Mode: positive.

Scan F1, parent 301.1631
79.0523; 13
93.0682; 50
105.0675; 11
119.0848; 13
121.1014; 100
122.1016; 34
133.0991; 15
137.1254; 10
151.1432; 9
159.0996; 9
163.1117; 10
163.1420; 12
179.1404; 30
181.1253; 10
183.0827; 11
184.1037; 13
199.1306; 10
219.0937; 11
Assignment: Ion formula C15H25O6+; adduct and structure open. This scan alone may not settle the call. Much of the strong signal is not assigned to this ion. It comes off at 277 s.

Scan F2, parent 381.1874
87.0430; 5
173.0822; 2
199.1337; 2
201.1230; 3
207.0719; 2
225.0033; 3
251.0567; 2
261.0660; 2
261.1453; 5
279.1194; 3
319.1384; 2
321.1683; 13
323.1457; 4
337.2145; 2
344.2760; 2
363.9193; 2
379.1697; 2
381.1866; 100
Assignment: Tentative composition C18H30NaO7+. It comes off at 284 s.

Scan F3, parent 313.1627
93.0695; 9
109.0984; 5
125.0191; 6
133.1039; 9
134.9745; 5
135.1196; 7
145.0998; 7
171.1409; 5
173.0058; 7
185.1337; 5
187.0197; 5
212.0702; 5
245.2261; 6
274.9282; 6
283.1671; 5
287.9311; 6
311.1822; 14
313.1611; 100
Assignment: Tentative composition C14H26NaO6+. This scan alone may not settle the call. It comes off at 288 s.

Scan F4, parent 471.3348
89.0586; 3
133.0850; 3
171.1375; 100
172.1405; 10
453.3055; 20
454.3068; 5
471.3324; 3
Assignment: Tentative formulas, best first: C27H43N4O3+, score 0.10. It comes off at 296 s.

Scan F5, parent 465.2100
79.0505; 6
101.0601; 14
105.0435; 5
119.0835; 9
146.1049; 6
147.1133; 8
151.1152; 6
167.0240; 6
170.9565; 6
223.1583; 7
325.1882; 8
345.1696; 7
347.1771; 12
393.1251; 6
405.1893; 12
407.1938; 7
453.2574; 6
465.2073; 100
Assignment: Tentative composition C22H34NaO9+. This scan alone may not settle the call. It comes off at 287 s.

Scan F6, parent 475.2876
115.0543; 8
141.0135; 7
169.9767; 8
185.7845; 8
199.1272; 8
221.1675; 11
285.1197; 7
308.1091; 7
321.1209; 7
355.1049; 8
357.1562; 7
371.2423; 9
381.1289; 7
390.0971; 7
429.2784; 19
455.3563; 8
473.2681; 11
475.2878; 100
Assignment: Tentative composition C28H43O4S+. This scan alone may not settle the call. It comes off at 281 s.

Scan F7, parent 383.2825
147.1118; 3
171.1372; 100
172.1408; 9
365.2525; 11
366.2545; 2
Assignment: Tentative formulas, best first: C23H35N4O+, score 0.24; C20H39N4OS+, score 0.11. It comes off at 293 s.

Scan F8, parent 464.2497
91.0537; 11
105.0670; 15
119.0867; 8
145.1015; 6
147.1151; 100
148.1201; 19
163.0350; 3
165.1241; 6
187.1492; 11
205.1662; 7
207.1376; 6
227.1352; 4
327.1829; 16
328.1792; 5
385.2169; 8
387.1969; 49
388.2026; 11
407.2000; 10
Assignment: Tentative composition C21H38NO10+. This scan alone may not settle the call. Much of the strong signal is not assigned to this ion. It comes off at 292 s.

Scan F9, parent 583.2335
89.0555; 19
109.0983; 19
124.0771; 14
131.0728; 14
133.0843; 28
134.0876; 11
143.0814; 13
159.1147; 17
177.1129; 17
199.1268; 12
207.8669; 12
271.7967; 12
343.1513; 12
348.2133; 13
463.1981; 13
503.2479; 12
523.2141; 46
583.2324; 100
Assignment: Neutral losses: C2H4O2 to 523.2141. It comes off at 268 s.

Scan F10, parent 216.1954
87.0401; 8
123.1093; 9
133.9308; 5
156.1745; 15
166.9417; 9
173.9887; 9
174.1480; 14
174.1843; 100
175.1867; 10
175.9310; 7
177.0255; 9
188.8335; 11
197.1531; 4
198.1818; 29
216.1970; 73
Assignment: Neutral losses: C2H2O to 174.1843, C3H6 to 174.1480, C2H4O2 to 156.1745. Tentative formulas, best first: C12H26NO2+, score 0.79. If C12H26NO2+: fragments: 174.1843 C10H24NO+, 174.1480 C9H20NO2+, 156.1745 C10H22N+. It comes off at 269 s.

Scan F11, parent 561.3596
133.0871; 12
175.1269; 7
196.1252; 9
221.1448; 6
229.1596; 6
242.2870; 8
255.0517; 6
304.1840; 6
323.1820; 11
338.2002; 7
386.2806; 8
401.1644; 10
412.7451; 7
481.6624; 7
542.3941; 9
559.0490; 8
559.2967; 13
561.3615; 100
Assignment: Tentative composition C27H54NaO10+. This ion alone may not settle the call. It comes off at 288 s.

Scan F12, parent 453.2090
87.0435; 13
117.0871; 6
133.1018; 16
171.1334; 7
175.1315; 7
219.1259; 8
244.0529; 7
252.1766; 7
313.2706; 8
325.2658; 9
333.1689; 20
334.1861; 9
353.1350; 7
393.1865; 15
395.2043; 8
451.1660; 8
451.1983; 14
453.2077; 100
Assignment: Tentative composition C21H34NaO9+. This scan alone may not settle the call. It comes off at 282 s.

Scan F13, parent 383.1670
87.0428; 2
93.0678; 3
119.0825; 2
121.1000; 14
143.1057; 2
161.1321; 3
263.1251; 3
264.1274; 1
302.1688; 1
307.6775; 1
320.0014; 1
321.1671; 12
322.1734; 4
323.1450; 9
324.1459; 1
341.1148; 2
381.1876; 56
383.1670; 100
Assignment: C17H28NaO8+; most likely C17H28O8 as [M+Na]+. No structure assigned. It comes off at 277 s.

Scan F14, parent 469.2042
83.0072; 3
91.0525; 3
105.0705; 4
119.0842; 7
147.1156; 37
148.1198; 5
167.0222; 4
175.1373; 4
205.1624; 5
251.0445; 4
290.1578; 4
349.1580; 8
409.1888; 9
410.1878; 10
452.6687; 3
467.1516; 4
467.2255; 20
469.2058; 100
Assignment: Tentative composition C21H34NaO10+. It comes off at 290 s.

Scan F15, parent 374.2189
79.0528; 11
107.0836; 6
108.0946; 9
109.1006; 7 [C8H13+]
132.0874; 7
159.1106; 5
177.1344; 15
178.0946; 5
180.9812; 5
237.1497; 100 [C17H19N+•]
238.1501; 23
238.9224; 6
243.0221; 6
299.1827; 5 [C16H27O5+ (loss of C2H5NO2)]
338.2230; 4
371.2346; 5
372.2559; 10
374.2241; 4
Assignment: Tentative composition C18H32NO7+. This scan alone may not settle the call. Estimated probability 0.84. It comes off at 276 s.

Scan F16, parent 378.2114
79.0520; 19
93.0666; 7
95.0827; 6
121.1000; 100 [C9H13+]
122.1047; 20
123.1208; 5
177.1296; 14
179.1455; 7
237.1479; 21 [C14H21O3+ (loss of C3H11NO5)]
239.1618; 22
241.1436; 16 [C13H21O4+ (loss of C4H11NO4)]
259.1242; 7
299.1865; 17 [C16H27O5+ (loss of CH5NO3)]
301.1650; 89 [C15H25O6+ (loss of C2H7NO2)]
302.1703; 15
319.1519; 30
321.1686; 7
378.2142; 9 [C17H32NO8+ precursor]
Assignment: Tentative composition C17H32NO8+. This scan alone may not settle the call. Estimated probability 0.78. It comes off at 276 s.

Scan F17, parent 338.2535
171.1375; 100 [C10H19O2+ (*CCOC(=O)CCCCCCC)]
172.1408; 11
321.2280; 13 [C16H33O6+ (loss of NH3)]
322.2319; 3
Assignment: Likely 2-[2-[2-(2-hydroxyethoxy)ethoxy]ethoxy]ethyl octanoate, CCCCCCCC(=O)OCCOCCOCCOCCO (C16H32O6, [M+NH4]+). Likely class: Fatty Acyls. Estimated probability 0.70. It comes off at 290 s.
Chance of each structure for C16H32O6 [M+NH4]+: 2-[2-[2-(2-hydroxyethoxy)ethoxy]ethoxy]ethyl octanoate, CCCCCCCC(=O)OCCOCCOCCOCCO 0.70; CCCCC(CC)C(=O)OCCOCCOCCOCCO 0.04; other 0.26

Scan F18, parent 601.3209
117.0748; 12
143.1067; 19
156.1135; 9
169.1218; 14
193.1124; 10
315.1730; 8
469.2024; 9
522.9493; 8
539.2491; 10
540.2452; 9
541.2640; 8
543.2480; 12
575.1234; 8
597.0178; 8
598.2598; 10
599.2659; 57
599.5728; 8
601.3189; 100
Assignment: Low-mass fragments fit 143.1067 C8H15O2+. It comes off at 284 s.

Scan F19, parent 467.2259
89.0570; 5
119.0876; 2
133.0839; 5
147.1152; 28
148.1198; 10
161.1329; 4
171.1365; 100 [C10H19O2+]
172.1393; 3
187.1488; 4
347.1832; 12
407.2054; 13
408.2073; 3
409.1638; 5
409.1815; 5 [C19H30NaO8+ (loss of C3H6O)]
409.2798; 3
414.1643; 2
453.3086; 22
467.2234; 69 [C22H36NaO9+ precursor]
Assignment: Tentative composition C22H36NaO9+. This scan alone may not settle the call. Estimated probability 0.75. It comes off at 294 s.

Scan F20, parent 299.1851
83.0466; 13
93.0501; 6
93.0688; 12 [C7H9+]
94.0734; 7
95.0846; 11 [C7H11+]
105.0670; 8
121.0997; 68
123.0788; 14
125.0923; 15
129.0479; 6
138.1396; 8
161.1330; 100 [C12H17+ (loss of C4H10O5)]
179.1429; 29 [C12H19O+ (loss of C4H8O4)]
183.1035; 8
238.1496; 7
239.1655; 27
240.1709; 12
276.9657; 7
Assignment: Ion formula C16H27O5+; adduct and structure open. This scan alone may not settle the call. Estimated probability 0.92. It comes off at 278 s.
Chance of each structure for C16H26O5 [M+H]+: CC(=O)OCCCC(=O)C1(C)CC(OC(C)=O)CC1(C)C 0.16; COC1OC(OC(C)=O)C23OCCC2C(C)CCC3C1C 0.15; CC(=O)OCCCC12OC1(C)CC(OC(C)=O)CC2(C)C 0.06; other 0.63

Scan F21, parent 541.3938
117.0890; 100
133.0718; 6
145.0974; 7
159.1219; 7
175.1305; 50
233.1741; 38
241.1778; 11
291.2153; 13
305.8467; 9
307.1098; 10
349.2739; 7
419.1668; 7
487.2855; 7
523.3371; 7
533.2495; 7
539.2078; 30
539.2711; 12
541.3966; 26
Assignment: Ion formula C27H57O10+; adduct and structure open. Much of the strong signal is not assigned to this ion. It comes off at 282 s.

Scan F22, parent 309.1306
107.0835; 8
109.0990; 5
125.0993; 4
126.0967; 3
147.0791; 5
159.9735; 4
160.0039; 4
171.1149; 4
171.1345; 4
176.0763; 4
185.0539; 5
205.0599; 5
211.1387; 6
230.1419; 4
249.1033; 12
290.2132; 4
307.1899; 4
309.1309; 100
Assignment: Tentative composition C14H22NaO6+. It comes off at 272 s.

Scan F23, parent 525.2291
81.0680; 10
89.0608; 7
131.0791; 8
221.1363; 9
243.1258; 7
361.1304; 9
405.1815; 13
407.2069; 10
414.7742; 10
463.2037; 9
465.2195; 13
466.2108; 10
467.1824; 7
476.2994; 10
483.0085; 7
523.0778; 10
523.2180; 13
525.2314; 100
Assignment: Tentative composition C24H38NaO11+. This scan alone may not settle the call. It comes off at 274 s.

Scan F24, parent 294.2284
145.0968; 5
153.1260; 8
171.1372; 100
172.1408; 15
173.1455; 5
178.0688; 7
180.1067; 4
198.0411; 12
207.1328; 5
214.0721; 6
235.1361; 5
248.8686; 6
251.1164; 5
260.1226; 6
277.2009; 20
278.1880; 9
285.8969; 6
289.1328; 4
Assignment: Ion formula C14H32NO5+; adduct and structure open. Much of the strong signal is not assigned to this ion. It comes off at 287 s.

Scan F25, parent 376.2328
94.0746; 14
95.0851; 12 [C7H11+]
107.0847; 11 [C8H11+]
121.1000; 65 [C9H13+]
125.1003; 10
126.0993; 10
133.0990; 20
161.1321; 53 [C12H17+]
179.1406; 23
197.1534; 20 [C12H21O2+ (loss of C6H13NO5)]
237.1392; 15
239.1328; 11
239.1652; 100 [C14H23O3+ (loss of C4H11NO4)]
240.1637; 11
299.1853; 64 [C16H27O5+ (loss of C2H7NO2)]
300.1850; 12
337.0472; 10
355.0566; 13
Assignment: C18H34NO7+; most likely C18H30O7 as [M+NH4]+. No structure assigned. This scan alone may not settle the call. Estimated probability 0.89. It comes off at 279 s.

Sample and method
Source: Homo sapiens
Mass spectrometer: maXis
Study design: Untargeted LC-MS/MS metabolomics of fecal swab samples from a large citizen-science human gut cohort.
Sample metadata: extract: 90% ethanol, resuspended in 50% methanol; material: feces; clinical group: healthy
Project: AmericanGut3K dataset
